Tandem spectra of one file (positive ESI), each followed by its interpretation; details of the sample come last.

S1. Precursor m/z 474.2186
85.0296 (43, C4H5O2+), 86.0971 (475, C5H12N+), 129.1026 (64, C6H13N2O+), 132.1024 (999, C6H14NO2+), 133.1067 (87), 136.0637 (34), 145.0502 (104, C6H9O4+), 163.0576 (91), 261.0305 (33), 279.0398 (90), 321.0475 (30), 362.0963 (34), 365.1002 (31)
ID: C19H32N5O9+; most likely C19H31N5O9 as [M+H]+. No structure assigned. A better scan would help confirm this. Retention 0.4 min.
Possible structures for C19H31N5O9 [M+H]+ (probability): CC(C)C(N)C(=O)NC(CC(=O)O)C(=O)NCC(=O)N1CCCC1C(=O)NC(CO)C(=O)O (in silico) 14% | something else 86%

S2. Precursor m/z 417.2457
70.0663 (41, C4H8N+), 112.0871 (148, C5H10N3+), 115.0867 (38, C5H11N2O+), 132.1035 (38), 140.0823 (68, C6H10N3O+), 157.1093 (69, C6H13N4O+), 175.1191 (48, C6H15N4O2+), 197.1283 (56, C10H17N2O2+), 199.1075 (112, C9H15N2O3+), 224.1024 (20), 226.1194 (48, C10H16N3O3+), 227.1036 (52), 241.1297 (453, C10H17N4O3+), 242.1313 (40), 243.1342 (102), 244.1324 (30), 252.0992 (29), 258.1546 (51), 269.1253 (47, C11H17N4O4+), 286.1520 (67, C11H20N5O4+), 287.1351 (263, C11H19N4O5+), 288.1379 (36), 304.1622 (583, C11H22N5O5+), 305.1640 (68), 358.2001 (33, C16H28N3O6+ (loss of CH5N3)), 400.2200 (265, C17H30N5O6+ (loss of NH3)), 401.2230 (56), 417.2465 (999, C17H33N6O6+ precursor)
ID: Tentatively Arg-Glu-Ile, CCC(C)C(NC(=O)C(CCC(=O)O)NC(=O)C(N)CCCN=C(N)N)C(=O)O or a related isomer (C17H32N6O6, [M+H]+). Likely class: Polypeptides. Retention 0.5 min.
Possible structures for C17H32N6O6 [M+H]+ (probability): Arg-Glu-Ile, CCC(C)C(NC(=O)C(CCC(=O)O)NC(=O)C(N)CCCN=C(N)N)C(=O)O 16% | Arg-Glu-Leu, CC(C)CC(NC(=O)C(CCC(=O)O)NC(=O)C(N)CCCN=C(N)N)C(=O)O 10% | something else 74%

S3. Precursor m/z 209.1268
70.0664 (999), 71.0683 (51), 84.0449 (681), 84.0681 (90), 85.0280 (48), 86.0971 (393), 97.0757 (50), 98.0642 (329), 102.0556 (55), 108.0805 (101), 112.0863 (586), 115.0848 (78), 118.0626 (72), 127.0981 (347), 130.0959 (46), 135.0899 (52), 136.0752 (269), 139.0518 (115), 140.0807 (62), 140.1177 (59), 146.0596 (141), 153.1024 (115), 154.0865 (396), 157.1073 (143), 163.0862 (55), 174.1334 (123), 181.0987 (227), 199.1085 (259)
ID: Small ions: 108.0805 C7H10N+, 102.0556 C4H8NO2+, 97.0757 C5H9N2+, 86.0971 C5H12N+, 84.0449 C4H6NO+, 70.0664 C4H8N+. Commonly read as 86.0971 (leucine or isoleucine immonium), 84.0449 (glutamate or glutamine fragment), 70.0664 (proline immonium), though other structures fit. Formula: undetermined. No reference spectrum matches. Retention 0.5 min.

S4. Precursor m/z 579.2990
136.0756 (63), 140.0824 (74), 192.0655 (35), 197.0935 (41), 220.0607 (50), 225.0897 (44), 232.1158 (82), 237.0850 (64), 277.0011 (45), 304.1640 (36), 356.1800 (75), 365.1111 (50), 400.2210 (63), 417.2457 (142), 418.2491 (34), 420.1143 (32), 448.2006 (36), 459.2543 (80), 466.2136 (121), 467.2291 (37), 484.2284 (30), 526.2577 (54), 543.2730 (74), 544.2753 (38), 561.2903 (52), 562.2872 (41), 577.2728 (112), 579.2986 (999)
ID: Precursor loses H2O to 561.2903, C6H10O5 to 417.2457. Formula: undetermined. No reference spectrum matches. Retention 0.5 min.

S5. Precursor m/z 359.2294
85.0289 (33), 86.0970 (999, C5H12N+), 87.0555 (40, C3H7N2O+), 87.1002 (52), 116.0345 (43, C4H6NO3+), 127.0387 (40, C6H7O3+), 133.0609 (593, C4H9N2O3+), 145.0491 (55, C6H9O4+), 163.0623 (47, C7H7N4O+), 199.1806 (402, C11H23N2O+), 200.1827 (31), 227.1759 (56, C12H23N2O2+), 229.1172 (166), 246.1438 (211)
ID: Tentatively Ile-Leu-Asn, CCC(C)C(N)C(=O)NC(CC(C)C)C(=O)NC(CC(N)=O)C(=O)O or a related isomer (C16H30N4O5, [M+H]+). Retention 0.8 min.
Possible structures for C16H30N4O5 [M+H]+ (probability): Ile-Leu-Asn, CCC(C)C(N)C(=O)NC(CC(C)C)C(=O)NC(CC(N)=O)C(=O)O 11% | Leu-Leu-Asn, CC(C)CC(N)C(=O)NC(CC(C)C)C(=O)NC(CC(N)=O)C(=O)O 6% | Leu-Ile-Asn, CCC(C)C(NC(=O)C(N)CC(C)C)C(=O)NC(CC(N)=O)C(=O)O 5% | Ile-Ile-Asn, CCC(C)C(N)C(=O)NC(C(=O)NC(CC(N)=O)C(=O)O)C(C)CC 5% | something else 73%

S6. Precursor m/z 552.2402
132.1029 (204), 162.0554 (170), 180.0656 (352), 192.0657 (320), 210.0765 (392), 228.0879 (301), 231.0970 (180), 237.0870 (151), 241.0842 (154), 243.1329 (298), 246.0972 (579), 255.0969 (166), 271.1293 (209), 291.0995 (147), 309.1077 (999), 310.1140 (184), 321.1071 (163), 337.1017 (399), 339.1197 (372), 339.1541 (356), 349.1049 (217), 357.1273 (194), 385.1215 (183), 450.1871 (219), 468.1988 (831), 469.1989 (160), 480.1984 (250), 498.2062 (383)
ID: Small ions: 132.1029 C6H14NO2+. Formula: undetermined. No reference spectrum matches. Retention 1.3 min.

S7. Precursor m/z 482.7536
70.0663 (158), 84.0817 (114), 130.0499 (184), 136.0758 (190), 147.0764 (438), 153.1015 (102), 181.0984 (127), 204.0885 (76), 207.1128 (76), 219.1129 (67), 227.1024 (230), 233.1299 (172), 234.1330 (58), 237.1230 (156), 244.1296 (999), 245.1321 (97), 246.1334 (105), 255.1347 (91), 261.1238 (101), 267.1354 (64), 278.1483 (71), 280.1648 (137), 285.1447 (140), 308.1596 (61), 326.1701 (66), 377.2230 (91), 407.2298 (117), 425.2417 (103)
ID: Small ions: 147.0764 C5H11N2O3+, 130.0499 C5H8NO3+, 84.0817 C5H10N+, 70.0663 C4H8N+. Commonly read as 70.0663 (proline immonium), though other structures fit. Formula: undetermined. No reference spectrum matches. Retention 2.8 min.

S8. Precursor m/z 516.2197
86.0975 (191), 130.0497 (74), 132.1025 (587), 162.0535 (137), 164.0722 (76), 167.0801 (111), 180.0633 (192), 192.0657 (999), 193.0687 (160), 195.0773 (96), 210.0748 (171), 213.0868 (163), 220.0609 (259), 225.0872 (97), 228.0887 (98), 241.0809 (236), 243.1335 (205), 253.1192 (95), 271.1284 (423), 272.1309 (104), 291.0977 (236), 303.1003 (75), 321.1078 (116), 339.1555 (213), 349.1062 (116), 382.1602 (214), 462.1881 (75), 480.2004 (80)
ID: Small ions: 130.0497 C5H8NO3+, 86.0975 C5H12N+. Commonly read as 86.0975 (leucine or isoleucine immonium), though other structures fit. Formula: undetermined. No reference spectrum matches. Retention 3.1 min.

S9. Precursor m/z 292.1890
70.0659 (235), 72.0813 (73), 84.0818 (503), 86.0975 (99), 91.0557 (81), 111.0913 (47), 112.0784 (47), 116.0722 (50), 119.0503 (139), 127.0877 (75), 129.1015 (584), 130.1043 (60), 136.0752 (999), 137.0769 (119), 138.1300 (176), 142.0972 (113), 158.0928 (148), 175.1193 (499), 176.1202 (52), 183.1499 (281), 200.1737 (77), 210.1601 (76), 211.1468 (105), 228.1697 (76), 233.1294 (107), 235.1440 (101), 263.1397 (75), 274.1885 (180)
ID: Small ions: 142.0972 C6H12N3O+, 127.0877 C6H11N2O+, 86.0975 C5H12N+, 84.0818 C5H10N+, 72.0813 C4H10N+, 70.0659 C4H8N+. Commonly read as 84.0818 (lysine or pipecolate immonium), 70.0659 (proline immonium), though other structures fit. Formula: undetermined. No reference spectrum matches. Retention 3.3 min.

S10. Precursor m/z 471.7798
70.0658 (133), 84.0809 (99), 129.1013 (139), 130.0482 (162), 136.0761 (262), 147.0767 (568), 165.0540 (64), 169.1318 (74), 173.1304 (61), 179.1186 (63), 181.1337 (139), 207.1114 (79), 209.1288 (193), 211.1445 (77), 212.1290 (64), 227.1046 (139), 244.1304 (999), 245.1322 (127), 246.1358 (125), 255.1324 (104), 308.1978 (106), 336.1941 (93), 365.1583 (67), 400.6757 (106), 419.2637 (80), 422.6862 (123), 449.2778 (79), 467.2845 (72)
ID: Small ions: 147.0767 C5H11N2O3+, 84.0809 C5H10N+, 70.0658 C4H8N+. Formula: undetermined. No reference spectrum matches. Retention 3.4 min.

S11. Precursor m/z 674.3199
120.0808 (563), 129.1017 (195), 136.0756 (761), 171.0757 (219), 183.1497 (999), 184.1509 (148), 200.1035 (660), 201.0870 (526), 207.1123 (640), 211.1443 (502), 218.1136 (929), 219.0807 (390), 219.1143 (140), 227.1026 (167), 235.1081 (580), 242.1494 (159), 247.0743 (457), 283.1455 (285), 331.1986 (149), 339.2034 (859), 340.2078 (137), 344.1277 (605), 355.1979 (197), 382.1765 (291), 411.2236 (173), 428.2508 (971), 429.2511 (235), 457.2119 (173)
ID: Small ions: 120.0808 C8H10N+. Commonly read as 120.0808 (phenylalanine immonium), though other structures fit. Formula: undetermined. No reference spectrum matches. Retention 3.5 min.

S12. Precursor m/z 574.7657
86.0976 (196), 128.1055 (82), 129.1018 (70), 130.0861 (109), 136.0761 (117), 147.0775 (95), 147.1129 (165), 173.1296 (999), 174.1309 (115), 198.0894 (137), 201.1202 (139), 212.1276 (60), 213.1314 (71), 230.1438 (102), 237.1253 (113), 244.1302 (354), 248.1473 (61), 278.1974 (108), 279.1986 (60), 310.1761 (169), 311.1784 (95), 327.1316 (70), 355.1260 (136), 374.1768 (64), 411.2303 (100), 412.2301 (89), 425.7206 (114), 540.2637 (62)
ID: Small ions: 147.1129 C6H15N2O2+, 86.0976 C5H12N+. Commonly read as 86.0976 (leucine or isoleucine immonium), though other structures fit. Formula: undetermined. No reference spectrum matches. Retention 3.6 min.

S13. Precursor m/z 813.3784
136.0760 (204, C8H10NO+), 185.0924 (95, C8H13N2O3+), 233.1285 (150, C13H17N2O2+), 244.1290 (222, C10H18N3O4+), 246.1445 (88, C10H20N3O4+), 261.1235 (175, C14H17N2O3+), 303.1680 (73), 308.1266 (103), 330.1445 (169), 334.1767 (69), 348.1565 (262), 405.1774 (143), 440.2521 (73), 466.2272 (119), 483.2236 (73), 490.2663 (74), 493.2041 (82), 511.2213 (89), 518.2652 (145), 568.2434 (82), 650.3141 (219), 651.3135 (76), 653.3320 (136), 654.3338 (72), 681.3221 (120), 682.3290 (71, C31H48N5O12+), 796.3528 (66, C38H50N7O12+ (loss of NH3)), 813.3773 (999, C38H53N8O12+ precursor)
ID: C38H53N8O12+; most likely C38H52N8O12 as [M+H]+. No structure assigned. Retention 3.6 min.
Possible structures for C38H52N8O12 [M+H]+ (probability): CC(C)CC(NC(=O)CNC(=O)C(Cc1ccc(O)cc1)NC(=O)C(CO)NC(=O)C1CCCN1C(=O)C(N)Cc1ccc(O)cc1)C(=O)NC(CC(N)=O)C(=O)O 41% | something else 59%

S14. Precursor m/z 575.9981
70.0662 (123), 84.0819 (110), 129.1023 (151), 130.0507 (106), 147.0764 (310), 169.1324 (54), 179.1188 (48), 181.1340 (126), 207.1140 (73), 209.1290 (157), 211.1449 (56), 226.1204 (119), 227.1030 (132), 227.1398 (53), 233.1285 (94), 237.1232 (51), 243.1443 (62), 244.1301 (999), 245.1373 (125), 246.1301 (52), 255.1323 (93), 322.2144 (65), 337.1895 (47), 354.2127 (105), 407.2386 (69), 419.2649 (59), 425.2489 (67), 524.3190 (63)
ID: Small ions: 147.0764 C5H11N2O3+, 130.0507 C5H8NO3+, 84.0819 C5H10N+, 70.0662 C4H8N+. Formula: undetermined. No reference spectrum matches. Retention 3.6 min.

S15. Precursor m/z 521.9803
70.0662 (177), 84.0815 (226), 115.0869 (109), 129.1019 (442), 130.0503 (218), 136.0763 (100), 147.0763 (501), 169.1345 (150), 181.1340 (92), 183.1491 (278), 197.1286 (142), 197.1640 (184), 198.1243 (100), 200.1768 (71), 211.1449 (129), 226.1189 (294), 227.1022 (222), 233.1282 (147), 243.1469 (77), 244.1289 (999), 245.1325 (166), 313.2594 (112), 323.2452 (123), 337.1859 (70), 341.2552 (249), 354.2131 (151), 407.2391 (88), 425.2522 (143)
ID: Small ions: 169.1345 C9H17N2O+, 147.0763 C5H11N2O3+, 130.0503 C5H8NO3+, 115.0869 C5H11N2O+, 84.0815 C5H10N+, 70.0662 C4H8N+. Commonly read as 84.0815 (lysine or pipecolate immonium), 70.0662 (proline immonium), though other structures fit. Formula: undetermined. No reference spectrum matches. Retention 3.6 min.

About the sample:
Source given for the study: food metagenome
MS platform: maXis
Preparation in this study: Ethanol extraction (FoodOmics protocol); C18 reversed-phase UHPLC; Bruker maXis Impact qTOF, positive polarity, MS and MS/MS.
Material: yogurt
Extract: ethanol
Method: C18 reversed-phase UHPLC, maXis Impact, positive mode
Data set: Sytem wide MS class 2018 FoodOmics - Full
